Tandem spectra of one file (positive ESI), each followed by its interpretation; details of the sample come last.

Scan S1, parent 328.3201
strong (>30%): 284.294 [C18H38NO+ (C2H4O lost)] 310.310 [C20H40NO+ (H2O lost)] 95.085 [C7H11+] 293.283 [C20H37O+ (H2O + NH3 lost)]
medium (5-30%): 212.125 81.070 [C6H9+] 240.120 83.085 [C6H11+] 211.123 109.101 [C8H13+]
Call: Likely formula C20H41NO2 ([M+H]+, ion C20H42NO2+). Confidence 0.76. Eluted at 686 s.

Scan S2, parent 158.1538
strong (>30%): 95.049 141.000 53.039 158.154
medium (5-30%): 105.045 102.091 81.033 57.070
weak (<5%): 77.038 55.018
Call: Likely formula C9H19NO ([M+H]+, ion C9H20NO+). Much of the strong signal is not assigned to this ion. Eluted at 688 s.

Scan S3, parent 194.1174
strong (>30%): 194.117 [precursor] 135.044 [C8H7O2+ (C3H9N lost)]
medium (5-30%): 58.065 [C3H8N+]
weak (<5%): 149.060
Call: [M]+ of C11H16NO2; a weak lead is (4-carboxyphenyl)methyl-trimethylazanium, C[N+](C)(C)Cc1ccc(C(=O)O)cc1 or something close to it. Confidence 0.52. Eluted at 688 s.
Candidates for C11H16NO2 [M]+, with the chance of each: (4-carboxyphenyl)methyl-trimethylazanium, C[N+](C)(C)Cc1ccc(C(=O)O)cc1, p=0.35 | (3-carboxyphenyl)methyl-trimethylazanium, C[N+](C)(C)Cc1cccc(C(=O)O)c1, p=0.06 | none of these, p=0.59

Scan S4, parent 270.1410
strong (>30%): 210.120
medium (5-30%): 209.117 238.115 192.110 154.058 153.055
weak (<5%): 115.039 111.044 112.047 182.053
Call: Best ion formula, uncertain: C14H21O5+. What was isolated is the M+1 isotope of that ion. Eluted at 688 s.

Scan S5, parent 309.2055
strong (>30%): 115.039 [C5H7O3+] 221.117 [C13H17O3+ (C5H12O lost)] 85.028 [C4H5O2+]
medium (5-30%): 175.112 [C12H15O+] 193.122 [C12H17O2+] 253.143 [C14H21O4+ (C4H8 lost)] 57.070 [C4H9+] 165.055 [C9H9O3+] 203.107 87.044 [C4H7O2+]
Call: Likely formula C18H28O4 ([M+H]+, ion C18H29O4+). Confidence 0.83. Eluted at 690 s.

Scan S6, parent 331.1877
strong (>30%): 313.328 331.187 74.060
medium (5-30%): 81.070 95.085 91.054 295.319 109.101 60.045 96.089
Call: Composition C18H28NaO4+; not identified further. This ion alone may not settle the call. Much of the strong signal is not assigned to this ion. Eluted at 691 s.

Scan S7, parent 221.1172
strong (>30%): 111.080 [C7H11O+] 121.065 [C8H9O+] 85.028 [C4H5O2+] 175.148 193.159 153.091 [C9H13O2+ (C4H4O lost)] 221.117 [precursor] 165.091 [C10H13O2+ (C3H4O lost)] 90.977 137.096 [C9H13O+ (C4H4O2 lost)]
Call: Likely formula C13H16O3 ([M+H]+, ion C13H17O3+). Confidence 0.82. Eluted at 691 s.

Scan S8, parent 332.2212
strong (>30%): 276.159 [C16H22NO3+ (C4H8 lost)]
medium (5-30%): 91.054 [C7H7+] 161.096 [C11H13O+] 240.267 314.333
weak (<5%): 220.096 133.982 135.113 203.106 211.117
Call: Best ion formula, uncertain: C20H30NO3+. Confidence 0.71. Eluted at 693 s.

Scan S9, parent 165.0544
strong (>30%): 137.060 [C8H9O2+ (CO lost)] 165.054 [precursor] 137.096 123.044 [C7H7O2+ (C2H2O lost)] 109.101
medium (5-30%): 147.080 148.087 119.085 67.054 [C5H7+ (C4H2O3 lost)] 107.060
Call: Best ion formula, uncertain: C9H9O3+. Confidence 0.84. Eluted at 693 s.

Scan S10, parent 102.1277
strong (>30%): 102.128 [precursor] 74.060 74.096 [C4H12N+ (C2H4 lost)]
medium (5-30%): 58.065 [C3H8N+ (C3H8 lost)]
weak (<5%): 72.081 [C4H10N+ (C2H6 lost)] 56.050 57.070 [C4H9+ (C2H7N lost)] 60.081 [C3H10N+ (C3H6 lost)] 71.952 84.081
Call: Composition C6H16N+; not identified further. Confidence 1.00. Eluted at 695 s.

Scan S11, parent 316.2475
strong (>30%): 298.310 60.045 [C2H6NO+] 76.039 [C2H6NO2+]
medium (5-30%): 268.299 95.085 [C7H11+] 81.070 [C6H9+] 83.085 [C6H11+] 280.299 97.101 [C7H13+] 109.101 [C8H13+]
Call: Best ion formula, uncertain: C17H34NO4+. Confidence 0.61. Eluted at 697 s.

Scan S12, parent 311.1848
strong (>30%): 209.117 [C12H17O3+] 237.112 [C13H17O4+ (C4H10O lost)]
medium (5-30%): 311.189 57.070 [C4H9+] 153.054 [C8H9O3+]
weak (<5%): 184.889 179.885 181.049 80.948 293.301
Call: Likely formula C17H26O5 ([M+H]+, ion C17H27O5+). Confidence 0.81. Eluted at 697 s.

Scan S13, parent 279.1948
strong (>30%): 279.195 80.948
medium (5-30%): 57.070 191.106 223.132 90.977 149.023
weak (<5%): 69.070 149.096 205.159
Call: Best ion formula, uncertain: C17H27O3+. The call may need more than this one scan. Eluted at 698 s.

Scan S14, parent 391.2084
strong (>30%): 359.182 [C19H28NaO5+ (CH4O lost)] 391.208 [precursor]
medium (5-30%): 149.023 [C8H5O3+] 331.187 [C18H28NaO4+ (C2H4O2 lost)]
weak (<5%): 80.948 71.085 223.766 155.116 57.070 126.881
Call: Likely formula C20H32O6 ([M+Na]+, ion C20H32NaO6+). Confidence 0.86. Eluted at 699 s.

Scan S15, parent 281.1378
strong (>30%): 221.117 [C13H17O3+ (C2H4O2 lost)] 165.054 [C9H9O3+]
medium (5-30%): 82.945 57.070 [C4H9+] 193.122 [C12H17O2+ (C3H4O3 lost)]
weak (<5%): 137.060
Call: Best ion formula, uncertain: C15H21O5+. Confidence 0.86. Eluted at 699 s.

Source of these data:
Organism: Bacteroides thetaiotaomicron
Preparation in this study: Bacterial cultures grown anaerobically in minimal medium with alkyne palmitic acid or 13C-labelled precursors; lipids analysed by LC-MS/MS on Q Exactive HF (ddMS2) and TSQ Quantis (PRM), positive mode.
Method: positive mode, data-dependent MS2
Genotype: wild type
Treatment: alkyne palmitic acid
Strain: VPI-5482
Project: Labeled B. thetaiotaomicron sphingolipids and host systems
